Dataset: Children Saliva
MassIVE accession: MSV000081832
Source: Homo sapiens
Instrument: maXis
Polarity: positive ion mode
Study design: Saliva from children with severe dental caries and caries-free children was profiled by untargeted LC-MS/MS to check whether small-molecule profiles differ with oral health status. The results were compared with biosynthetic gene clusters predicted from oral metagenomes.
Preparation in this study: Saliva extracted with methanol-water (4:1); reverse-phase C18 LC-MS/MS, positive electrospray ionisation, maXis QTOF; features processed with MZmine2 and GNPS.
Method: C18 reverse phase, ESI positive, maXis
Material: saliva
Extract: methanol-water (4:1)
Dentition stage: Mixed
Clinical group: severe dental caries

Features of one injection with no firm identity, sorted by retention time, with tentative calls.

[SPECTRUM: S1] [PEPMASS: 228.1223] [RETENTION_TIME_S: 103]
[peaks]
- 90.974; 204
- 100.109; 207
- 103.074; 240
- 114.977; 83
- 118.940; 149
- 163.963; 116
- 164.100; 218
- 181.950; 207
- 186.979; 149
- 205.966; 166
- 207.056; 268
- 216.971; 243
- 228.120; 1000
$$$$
Ion formula probably C9H19NNaO4+. This ion alone may not settle the call. Some main peaks are unassigned, so the spectrum may be mixed.

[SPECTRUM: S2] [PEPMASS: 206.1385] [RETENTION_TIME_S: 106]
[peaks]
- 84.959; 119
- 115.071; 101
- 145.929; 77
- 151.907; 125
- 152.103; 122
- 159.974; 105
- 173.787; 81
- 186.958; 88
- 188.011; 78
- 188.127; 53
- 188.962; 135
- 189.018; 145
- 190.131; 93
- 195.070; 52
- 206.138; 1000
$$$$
Ion formula probably C9H20NO4+. A better scan would help confirm this.

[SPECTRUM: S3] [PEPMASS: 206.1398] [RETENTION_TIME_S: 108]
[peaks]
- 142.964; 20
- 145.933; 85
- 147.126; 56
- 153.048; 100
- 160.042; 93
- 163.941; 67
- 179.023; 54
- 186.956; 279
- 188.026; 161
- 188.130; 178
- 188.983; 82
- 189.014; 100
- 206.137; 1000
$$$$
Ion formula probably C9H20NO4+. A better scan would help confirm this.

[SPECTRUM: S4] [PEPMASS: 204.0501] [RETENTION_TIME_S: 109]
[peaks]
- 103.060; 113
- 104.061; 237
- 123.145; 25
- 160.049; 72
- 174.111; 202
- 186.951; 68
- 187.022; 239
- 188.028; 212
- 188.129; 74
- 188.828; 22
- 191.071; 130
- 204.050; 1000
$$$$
Ion formula probably C8H11FNO2S+.

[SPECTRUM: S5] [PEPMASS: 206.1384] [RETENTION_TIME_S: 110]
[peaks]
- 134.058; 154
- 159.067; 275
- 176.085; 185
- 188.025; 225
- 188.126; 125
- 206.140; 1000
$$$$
Ion formula probably C9H20NO4+.

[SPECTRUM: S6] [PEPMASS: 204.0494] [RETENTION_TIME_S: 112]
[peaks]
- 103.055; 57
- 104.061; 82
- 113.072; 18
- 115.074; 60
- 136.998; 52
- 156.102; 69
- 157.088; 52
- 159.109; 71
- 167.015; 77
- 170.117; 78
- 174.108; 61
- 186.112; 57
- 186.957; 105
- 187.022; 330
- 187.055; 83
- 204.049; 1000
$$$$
Composition C8H11FNO2S+; not identified further.

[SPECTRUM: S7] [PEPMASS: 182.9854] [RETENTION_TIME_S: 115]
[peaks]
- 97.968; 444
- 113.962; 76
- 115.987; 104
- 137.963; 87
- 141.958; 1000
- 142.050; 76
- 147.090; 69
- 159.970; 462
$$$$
Likely inorganic or metal-containing ion. Estimated probability 0.80.

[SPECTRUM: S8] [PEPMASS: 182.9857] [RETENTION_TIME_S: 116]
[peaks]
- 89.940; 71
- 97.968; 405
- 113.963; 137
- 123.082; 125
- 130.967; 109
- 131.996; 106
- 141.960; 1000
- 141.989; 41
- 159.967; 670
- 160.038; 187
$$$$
Likely inorganic or metal-containing ion. Estimated probability 0.80.

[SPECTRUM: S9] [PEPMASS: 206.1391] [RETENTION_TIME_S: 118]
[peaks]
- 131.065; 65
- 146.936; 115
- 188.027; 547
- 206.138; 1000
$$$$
Ion formula probably C9H20NO4+.

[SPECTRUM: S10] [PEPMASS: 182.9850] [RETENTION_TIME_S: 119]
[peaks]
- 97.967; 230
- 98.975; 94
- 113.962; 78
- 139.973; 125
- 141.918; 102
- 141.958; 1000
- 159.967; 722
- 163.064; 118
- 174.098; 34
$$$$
Likely inorganic or metal-containing ion. Estimated probability 0.80.

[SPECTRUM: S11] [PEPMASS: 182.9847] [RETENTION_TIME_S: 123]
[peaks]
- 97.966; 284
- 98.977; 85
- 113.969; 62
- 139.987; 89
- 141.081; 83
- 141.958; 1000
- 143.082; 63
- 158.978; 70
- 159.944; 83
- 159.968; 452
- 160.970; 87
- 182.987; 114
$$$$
Likely inorganic or metal-containing ion. Estimated probability 0.80.

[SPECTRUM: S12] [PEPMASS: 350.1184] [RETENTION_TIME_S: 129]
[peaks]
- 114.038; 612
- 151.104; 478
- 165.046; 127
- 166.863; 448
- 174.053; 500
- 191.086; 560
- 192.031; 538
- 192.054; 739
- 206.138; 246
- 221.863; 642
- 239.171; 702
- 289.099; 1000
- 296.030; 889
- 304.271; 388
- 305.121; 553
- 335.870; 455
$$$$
Ion formula probably C16H20N3O4S+. A better scan would help confirm this.

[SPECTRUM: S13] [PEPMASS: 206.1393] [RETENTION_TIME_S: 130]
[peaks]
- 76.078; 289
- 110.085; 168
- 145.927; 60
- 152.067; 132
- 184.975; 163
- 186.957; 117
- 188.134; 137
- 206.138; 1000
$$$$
Composition C9H20NO4+; not identified further. A better scan would help confirm this.

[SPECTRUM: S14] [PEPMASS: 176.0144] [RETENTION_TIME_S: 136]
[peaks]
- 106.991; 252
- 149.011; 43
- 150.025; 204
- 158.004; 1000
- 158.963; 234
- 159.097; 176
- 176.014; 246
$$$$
Reads as iron adduct ion (FeC5H12O3+). A better scan would help confirm this. Estimated probability 0.63.

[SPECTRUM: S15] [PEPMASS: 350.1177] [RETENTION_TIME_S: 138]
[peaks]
- 106.065; 1000 [C7H8N+]
- 108.073; 63
- 114.005; 76
- 142.050; 71 [C6H8NO3+]
- 160.042; 551 [C6H10NO2S+]
- 164.054; 151 [C9H10NS+]
- 174.055; 590 [C10H8NO2+]
- 175.062; 143
- 188.060; 84
- 191.084; 93 [C7H15N2O2S+]
- 192.048; 1000 [C10H10NOS+]
- 193.047; 88
- 218.029; 64
- 232.076; 64
- 287.090; 64
- 322.130; 66
- 333.085; 93
- 350.118; 926 [precursor]
$$$$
Ion C16H20N3O4S+, likely [M+H]+ of C16H19N3O4S; structure open. A better scan would help confirm this. Estimated probability 0.72.
Structure candidates for C16H19N3O4S [M+H]+, most likely first: Ampicillin, CC1(C)SC2C(NC(=O)C(N)c3ccccc3)C(=O)N2C1C(=O)O, p=31%; something else, p=69%

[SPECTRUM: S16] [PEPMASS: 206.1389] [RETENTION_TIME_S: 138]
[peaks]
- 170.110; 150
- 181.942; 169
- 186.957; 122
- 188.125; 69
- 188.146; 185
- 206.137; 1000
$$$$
Ion formula probably C9H20NO4+.

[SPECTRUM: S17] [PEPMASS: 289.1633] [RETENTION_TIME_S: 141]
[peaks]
- 118.083; 215
- 151.078; 112
- 163.073; 547 [C8H9N3O+•]
- 165.087; 387 [C5H13N2O4+]
- 166.084; 142 [C7H10N4O+•]
- 181.115; 37
- 194.958; 70
- 195.099; 1000 [C7H11N6O+]
- 196.105; 335
- 205.190; 101
- 225.110; 190 [C8H13N6O2+]
- 227.129; 212
- 228.119; 239
- 257.136; 366 [C9H17N6O3+]
- 258.141; 107
- 262.122; 232
- 265.913; 68
$$$$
[M+H]+ of C10H20N6O4, probably COCN(CO)c1nc(N)nc(N(COC)COC)n1. Estimated probability 0.70.
Structure candidates for C10H20N6O4 [M+H]+, most likely first: COCN(CO)c1nc(N)nc(N(COC)COC)n1, p=70%; something else, p=30%

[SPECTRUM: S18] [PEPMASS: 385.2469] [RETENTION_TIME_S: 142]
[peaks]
- 187.071; 165 [C7H11N2O4+]
- 213.270; 54
- 215.142; 1000 [C15H19O+]
- 215.169; 112
- 215.236; 56
- 216.140; 92
- 259.143; 193 [C15H19N2O2+]
- 267.805; 66
- 268.124; 135
- 272.151; 88 [C13H22NO5+]
- 277.087; 120
- 297.008; 98
- 342.826; 231
- 360.249; 125
- 385.245; 504 [precursor]
$$$$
Ion C18H33N4O5+, likely [M+H]+ of C18H32N4O5; structure open. Class: Polypeptides. A better scan would help confirm this. Estimated probability 0.89.
Structure candidates for C18H32N4O5 [M+H]+, most likely first: CC(C)CC(N)C(=O)NCC(=O)N1CCCC1C(=O)NC(C(=O)O)C(C)C (in silico), p=7%; CCC(C)C(N)C(=O)NCC(=O)N1CCCC1C(=O)NC(C(=O)O)C(C)C (in silico), p=6%; something else, p=87%

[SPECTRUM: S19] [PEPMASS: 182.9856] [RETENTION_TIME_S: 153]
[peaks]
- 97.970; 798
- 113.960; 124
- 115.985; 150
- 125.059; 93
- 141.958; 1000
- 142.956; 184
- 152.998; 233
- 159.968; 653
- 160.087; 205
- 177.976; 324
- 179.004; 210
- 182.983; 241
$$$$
Likely inorganic or metal-containing ion. Estimated probability 0.80.

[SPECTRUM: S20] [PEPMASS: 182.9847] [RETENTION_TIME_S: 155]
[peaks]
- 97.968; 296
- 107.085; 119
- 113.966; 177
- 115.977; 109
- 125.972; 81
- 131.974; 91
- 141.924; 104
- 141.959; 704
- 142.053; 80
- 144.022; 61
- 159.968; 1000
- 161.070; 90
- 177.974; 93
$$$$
Likely inorganic or metal-containing ion. Estimated probability 0.80.

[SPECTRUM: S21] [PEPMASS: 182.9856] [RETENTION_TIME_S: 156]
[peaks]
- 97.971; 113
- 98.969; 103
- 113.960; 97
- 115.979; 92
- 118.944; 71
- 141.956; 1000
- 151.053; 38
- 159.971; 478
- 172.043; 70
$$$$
Likely inorganic or metal-containing ion. Estimated probability 0.80.

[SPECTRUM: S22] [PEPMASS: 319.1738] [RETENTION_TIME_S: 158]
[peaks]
- 112.079; 119
- 118.947; 143
- 163.071; 1000 [C5H11N2O4+]
- 165.089; 248 [C6H9N6+]
- 166.099; 163
- 177.093; 141
- 181.079; 101
- 195.096; 165 [C6H15N2O5+]
- 207.100; 147
- 225.110; 886
- 226.109; 83
- 237.886; 125
- 251.034; 189
- 257.136; 226 [C9H17N6O3+]
- 259.061; 231
- 287.136; 136
- 294.940; 224
$$$$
[M+H]+ of C11H22N6O5; a weak lead is COCN(CO)c1nc(NCO)nc(N(COC)COC)n1 or something close to it. Estimated probability 0.51.
Structure candidates for C11H22N6O5 [M+H]+, most likely first: COCN(CO)c1nc(NCO)nc(N(COC)COC)n1, p=29%; COCNc1nc(N(CO)COC)nc(N(CO)COC)n1, p=24%; something else, p=47%

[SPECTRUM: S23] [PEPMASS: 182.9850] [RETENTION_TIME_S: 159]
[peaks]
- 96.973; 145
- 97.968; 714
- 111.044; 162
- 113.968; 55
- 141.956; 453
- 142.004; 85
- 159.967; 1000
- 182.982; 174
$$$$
Likely inorganic or metal-containing ion. Estimated probability 0.80.

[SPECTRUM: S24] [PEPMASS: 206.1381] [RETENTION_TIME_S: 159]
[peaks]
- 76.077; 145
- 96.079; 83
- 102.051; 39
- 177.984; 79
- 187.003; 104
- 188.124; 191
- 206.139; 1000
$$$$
Composition C9H20NO4+; not identified further.

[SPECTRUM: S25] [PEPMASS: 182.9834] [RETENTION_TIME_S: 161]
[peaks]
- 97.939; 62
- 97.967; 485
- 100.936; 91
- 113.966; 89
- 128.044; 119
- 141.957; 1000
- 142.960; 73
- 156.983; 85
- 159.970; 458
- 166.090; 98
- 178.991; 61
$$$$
Likely inorganic or metal-containing ion. Estimated probability 0.80.
